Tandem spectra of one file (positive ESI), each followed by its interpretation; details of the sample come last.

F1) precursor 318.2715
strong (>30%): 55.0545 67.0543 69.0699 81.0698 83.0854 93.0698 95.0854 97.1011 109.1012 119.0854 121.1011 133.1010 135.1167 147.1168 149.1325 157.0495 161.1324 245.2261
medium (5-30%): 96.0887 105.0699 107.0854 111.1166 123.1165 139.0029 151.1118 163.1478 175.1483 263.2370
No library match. No confident formula. Fragments with one fitting formula: 111.1166 C8H15+, 109.1012 C8H13+, 107.0854 C8H11+, 105.0699 C8H9+, 97.1011 C7H13+, 95.0854 C7H11+, 93.0698 C7H9+, 83.0854 C6H11+, 81.0698 C6H9+, 69.0699 C5H9+, 67.0543 C5H7+, 55.0545 C4H7+. It comes off at 10.3 min.

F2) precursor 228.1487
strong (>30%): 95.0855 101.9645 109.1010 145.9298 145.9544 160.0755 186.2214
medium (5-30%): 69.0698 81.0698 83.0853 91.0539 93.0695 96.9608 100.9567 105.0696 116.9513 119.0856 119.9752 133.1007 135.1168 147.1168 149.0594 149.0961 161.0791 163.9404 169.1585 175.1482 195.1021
Tentative composition C14H18N3+. Some main peaks are unassigned, so the spectrum may be mixed. It comes off at 10.1 min.

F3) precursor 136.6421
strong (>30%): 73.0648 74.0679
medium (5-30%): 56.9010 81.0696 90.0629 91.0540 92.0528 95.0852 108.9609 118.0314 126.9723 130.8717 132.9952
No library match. No confident formula. It comes off at 10.1 min.

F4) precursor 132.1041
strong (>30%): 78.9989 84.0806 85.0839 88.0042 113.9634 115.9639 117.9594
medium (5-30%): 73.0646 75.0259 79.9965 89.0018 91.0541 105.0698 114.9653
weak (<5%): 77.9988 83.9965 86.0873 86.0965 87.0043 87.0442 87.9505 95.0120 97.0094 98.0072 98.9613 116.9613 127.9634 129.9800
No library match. No confident formula. It comes off at 10.4 min.

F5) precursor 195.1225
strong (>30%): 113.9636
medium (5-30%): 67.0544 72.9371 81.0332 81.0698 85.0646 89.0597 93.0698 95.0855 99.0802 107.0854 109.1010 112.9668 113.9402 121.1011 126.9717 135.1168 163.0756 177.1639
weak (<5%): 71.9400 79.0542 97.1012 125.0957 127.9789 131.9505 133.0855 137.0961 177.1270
Tentative composition C8H19O5+. Some main peaks are unassigned, so the spectrum may be mixed. It comes off at 10.2 min.

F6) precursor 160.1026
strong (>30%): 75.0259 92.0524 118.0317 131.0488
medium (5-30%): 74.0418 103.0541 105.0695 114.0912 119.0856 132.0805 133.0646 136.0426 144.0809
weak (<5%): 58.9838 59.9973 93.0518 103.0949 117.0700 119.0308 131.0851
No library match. No confident formula. It comes off at 10.2 min.

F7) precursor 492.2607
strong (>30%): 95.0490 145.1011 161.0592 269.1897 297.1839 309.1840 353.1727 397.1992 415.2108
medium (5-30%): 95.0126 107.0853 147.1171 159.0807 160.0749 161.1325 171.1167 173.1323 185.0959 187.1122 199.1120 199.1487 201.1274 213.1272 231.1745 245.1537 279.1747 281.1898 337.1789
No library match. No confident formula. Fragments with one fitting formula: 173.1323 C13H17+, 171.1167 C13H15+, 161.1325 C12H17+, 147.1171 C11H15+, 145.1011 C11H13+, 107.0853 C8H11+, 95.0490 C6H7O+, 95.0126 C5H3O2+. It comes off at 10.3 min.

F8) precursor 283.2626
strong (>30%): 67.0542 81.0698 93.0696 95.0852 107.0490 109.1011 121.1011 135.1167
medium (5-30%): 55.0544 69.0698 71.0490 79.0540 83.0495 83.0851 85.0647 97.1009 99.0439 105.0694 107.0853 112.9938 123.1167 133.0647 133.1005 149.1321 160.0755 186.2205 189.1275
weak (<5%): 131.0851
Likely formula C18H34O2 ([M+H]+, ion C18H35O2+). Estimated probability 0.76. It comes off at 10.3 min.
Fragment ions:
149.1321 = C11H17+
135.1167 = C10H15+
133.1005 = C10H13+
123.1167 = C9H15+
121.1011 = C9H13+
109.1011 = C8H13+
107.0853 = C8H11+
105.0694 = C8H9+
99.0439 = C5H7O2+
97.1009 = C7H13+
95.0852 = C7H11+
93.0696 = C7H9+
85.0647 = C5H9O+
83.0851 = C6H11+
83.0495 = C5H7O+
81.0698 = C6H9+
79.0540 = C6H7+
71.0490 = C4H7O+
69.0698 = C5H9+
67.0542 = C5H7+
55.0544 = C4H7+

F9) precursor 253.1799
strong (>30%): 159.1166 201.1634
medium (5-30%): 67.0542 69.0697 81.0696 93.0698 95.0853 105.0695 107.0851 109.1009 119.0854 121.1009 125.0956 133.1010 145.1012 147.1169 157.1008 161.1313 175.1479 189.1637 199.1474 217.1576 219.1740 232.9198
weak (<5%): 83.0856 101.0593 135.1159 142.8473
Ion formula C15H25O3+; adduct and structure open. Estimated probability 1.00. It comes off at 10.3 min.
Fragment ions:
217.1576 = C15H21O+ (2 H2O lost)
199.1474 = C15H19+ (3 H2O lost)
189.1637 = C14H21+ (CH2O2 + H2O lost)
175.1479 = C13H19+ (C2H6O3 lost)
161.1313 = C12H17+ (C3H8O3 lost)
159.1166 = C12H15+ (C3H10O3 lost)
157.1008 = C12H13+ (C3H12O3 lost)
147.1169 = C11H15+
135.1159 = C10H15+
133.1010 = C10H13+
125.0956 = C8H13O+
121.1009 = C9H13+
119.0854 = C9H11+
109.1009 = C8H13+
107.0851 = C8H11+
105.0695 = C8H9+
101.0593 = C5H9O2+
95.0853 = C7H11+
93.0698 = C7H9+
83.0856 = C6H11+
81.0696 = C6H9+
69.0697 = C5H9+
67.0542 = C5H7+

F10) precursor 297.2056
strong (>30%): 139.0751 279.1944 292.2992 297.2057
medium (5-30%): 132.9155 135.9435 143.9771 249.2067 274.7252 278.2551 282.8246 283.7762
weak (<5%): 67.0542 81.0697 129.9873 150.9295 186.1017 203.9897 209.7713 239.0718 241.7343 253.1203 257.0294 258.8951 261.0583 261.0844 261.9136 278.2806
Tentative composition C17H29O4+. It comes off at 10.1 min.

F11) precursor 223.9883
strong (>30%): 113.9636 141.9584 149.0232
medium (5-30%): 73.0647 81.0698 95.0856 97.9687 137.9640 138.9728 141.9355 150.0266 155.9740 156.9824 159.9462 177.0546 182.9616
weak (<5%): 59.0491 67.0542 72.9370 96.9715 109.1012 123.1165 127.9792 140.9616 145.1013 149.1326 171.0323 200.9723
Likely inorganic or metal-containing ion. Estimated probability 0.80. It comes off at 10.2 min.

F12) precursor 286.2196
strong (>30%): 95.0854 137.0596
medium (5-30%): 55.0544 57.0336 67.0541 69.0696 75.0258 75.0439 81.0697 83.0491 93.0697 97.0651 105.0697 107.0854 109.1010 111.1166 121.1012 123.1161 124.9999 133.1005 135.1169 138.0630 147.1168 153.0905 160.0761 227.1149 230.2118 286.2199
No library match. No confident formula. Fragments with one fitting formula: 123.1161 C9H15+, 111.1166 C8H15+, 109.1010 C8H13+, 97.0651 C6H9O+, 95.0854 C7H11+, 83.0491 C5H7O+, 81.0697 C6H9+, 75.0439 C3H7O2+, 69.0696 C5H9+, 67.0541 C5H7+, 57.0336 C3H5O+, 55.0544 C4H7+. It comes off at 10.2 min.

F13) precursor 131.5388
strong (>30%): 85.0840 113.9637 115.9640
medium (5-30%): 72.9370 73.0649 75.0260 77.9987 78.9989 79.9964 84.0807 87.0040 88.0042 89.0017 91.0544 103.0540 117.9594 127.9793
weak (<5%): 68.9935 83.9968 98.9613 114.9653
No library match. No confident formula. It comes off at 10.2 min.

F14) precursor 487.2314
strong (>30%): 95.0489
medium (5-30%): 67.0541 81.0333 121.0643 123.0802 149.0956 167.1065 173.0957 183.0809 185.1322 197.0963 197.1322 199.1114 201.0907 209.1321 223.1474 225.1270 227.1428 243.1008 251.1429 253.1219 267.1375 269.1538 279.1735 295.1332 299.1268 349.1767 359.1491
Likely 6-hydroxyangolensic acid methyl ester, C=C1C2CCC3(C)C(c4ccoc4)OC(=O)CC13OC1CC(=O)C(C)(C)C(C(O)C(=O)OC)C12C or a close isomer (C27H34O8, [M+H]+). Estimated probability 0.73. It comes off at 10.4 min.
Chance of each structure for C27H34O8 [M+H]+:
6-hydroxyangolensic acid methyl ester, C=C1C2CCC3(C)C(c4ccoc4)OC(=O)CC13OC1CC(=O)C(C)(C)C(C(O)C(=O)OC)C12C, p=0.32
C=C1C2C(O)CC3(C)C(c4ccoc4)OC(=O)CC13OC1CC(=O)C(C)(C)C(CC(=O)OC)C12C, p=0.07
Xyloccensin K, COC(=O)CC1C(C)(C)C2OC34CC2C(=O)C1(C)C3CCC1(C)C(c2ccoc2)OC(=O)CC14O, p=0.05
C=C1C2CCC3(C)C(c4ccco4)OC(=O)CC13OC1CC(=O)C(C)(C)C(C(O)C(=O)OC)C12C, p=0.05
Methyl Ivorensate, C=C1C2CCC3(C)C(c4ccoc4)OC(=O)CC13OC1CC(=O)OC(C)(C)C(CC(=O)OC)C12C, p=0.03
something else, p=0.48
Fragment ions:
359.1491 = C20H23O6+
299.1268 = C18H19O4+
295.1332 = C19H19O3+
279.1735 = C20H23O+
269.1538 = C18H21O2+
267.1375 = C18H19O2+
253.1219 = C17H17O2+
251.1429 = C18H19O+
243.1008 = C15H15O3+
227.1428 = C16H19O+
225.1270 = C16H17O+
223.1474 = C17H19+
209.1321 = C16H17+
201.0907 = C13H13O2+
199.1114 = C14H15O+
197.1322 = C15H17+
197.0963 = C14H13O+
185.1322 = C14H17+
183.0809 = C13H11O+
173.0957 = C12H13O+
167.1065 = C10H15O2+
149.0956 = C10H13O+
123.0802 = C8H11O+
121.0643 = C8H9O+
95.0489 = C6H7O+
81.0333 = C5H5O+
67.0541 = C5H7+

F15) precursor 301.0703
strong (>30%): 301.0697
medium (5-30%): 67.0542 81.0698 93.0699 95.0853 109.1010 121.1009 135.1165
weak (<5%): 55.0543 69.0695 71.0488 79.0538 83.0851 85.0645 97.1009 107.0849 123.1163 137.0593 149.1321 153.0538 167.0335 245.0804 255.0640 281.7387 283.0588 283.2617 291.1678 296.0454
Tentative composition C16H13O6+. It comes off at 10.3 min.

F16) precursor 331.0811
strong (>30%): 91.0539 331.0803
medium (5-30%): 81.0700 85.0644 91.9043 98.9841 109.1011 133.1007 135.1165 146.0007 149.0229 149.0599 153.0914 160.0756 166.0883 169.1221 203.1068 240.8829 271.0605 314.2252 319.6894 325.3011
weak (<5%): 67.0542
Ion formula C17H15O7+; adduct and structure open. A better scan would help confirm this. It comes off at 10.2 min.

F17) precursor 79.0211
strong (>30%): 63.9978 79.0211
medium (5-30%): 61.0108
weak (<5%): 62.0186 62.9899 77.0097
C2H6OS, seen as [M+H]+; assigned to Dimethyl sulfoxide, C[S+](C)[O-]. Estimated probability 0.90. It comes off at 10.2 min.
Chance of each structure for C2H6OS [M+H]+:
Dimethyl sulfoxide, C[S+](C)[O-], p=0.90
something else, p=0.10
Fragment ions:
79.0211 = C2H7OS+ precursor
61.0108 = C2H5S+ (H2O lost)

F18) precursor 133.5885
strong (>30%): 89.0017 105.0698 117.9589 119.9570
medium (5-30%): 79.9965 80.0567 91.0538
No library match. No confident formula. It comes off at 10.4 min.

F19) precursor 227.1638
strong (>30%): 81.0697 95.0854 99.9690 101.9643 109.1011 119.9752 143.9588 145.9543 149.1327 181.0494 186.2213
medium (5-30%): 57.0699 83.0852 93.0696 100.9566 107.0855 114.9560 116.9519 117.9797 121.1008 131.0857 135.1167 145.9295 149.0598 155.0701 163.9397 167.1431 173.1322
Likely formula C13H22O3 ([M+H]+, ion C13H23O3+). It comes off at 10.4 min.

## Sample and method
The study covers: Aspergillaceae sp., Meruliaceae sp.
Mass spectrometer: Q Exactive Plus
Run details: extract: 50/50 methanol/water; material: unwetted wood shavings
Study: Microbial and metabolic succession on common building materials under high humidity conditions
